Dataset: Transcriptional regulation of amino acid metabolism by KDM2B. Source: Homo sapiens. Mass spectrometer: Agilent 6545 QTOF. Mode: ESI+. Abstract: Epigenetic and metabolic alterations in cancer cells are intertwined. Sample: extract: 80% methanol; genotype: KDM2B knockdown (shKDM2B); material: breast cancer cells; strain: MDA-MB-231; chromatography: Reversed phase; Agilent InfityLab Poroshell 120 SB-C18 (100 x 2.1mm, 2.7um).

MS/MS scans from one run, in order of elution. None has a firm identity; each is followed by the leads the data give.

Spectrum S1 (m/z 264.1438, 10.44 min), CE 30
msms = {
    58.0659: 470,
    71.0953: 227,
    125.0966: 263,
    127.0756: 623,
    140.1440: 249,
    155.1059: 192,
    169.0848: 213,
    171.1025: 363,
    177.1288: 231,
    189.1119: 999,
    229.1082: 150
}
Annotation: Ion formula probably C11H22NO6+.
Assigned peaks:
229.1082 C11H17O5+ loss of H2O + NH3
189.1119 C9H17O4+ loss of C2H5NO2
171.1025 C9H15O3+ loss of C2H7NO3
140.1440 C9H18N+ loss of C2H4O6
127.0756 C7H11O2+ loss of C4H11NO4
125.0966 C8H13O+ loss of C3H9NO5
58.0659 C3H8N+

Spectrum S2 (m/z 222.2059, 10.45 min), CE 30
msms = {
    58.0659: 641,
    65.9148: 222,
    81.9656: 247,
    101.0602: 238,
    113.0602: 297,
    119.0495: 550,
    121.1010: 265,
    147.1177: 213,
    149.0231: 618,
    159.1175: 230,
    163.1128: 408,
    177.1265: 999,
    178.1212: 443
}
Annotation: No confident formula. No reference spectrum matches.

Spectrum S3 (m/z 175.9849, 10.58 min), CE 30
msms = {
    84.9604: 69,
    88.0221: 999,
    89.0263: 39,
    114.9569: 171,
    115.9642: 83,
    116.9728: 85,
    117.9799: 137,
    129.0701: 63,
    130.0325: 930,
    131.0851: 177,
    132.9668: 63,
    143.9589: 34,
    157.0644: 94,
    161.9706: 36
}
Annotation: Reads as inorganic or metal-containing ion. A better scan would help confirm this.
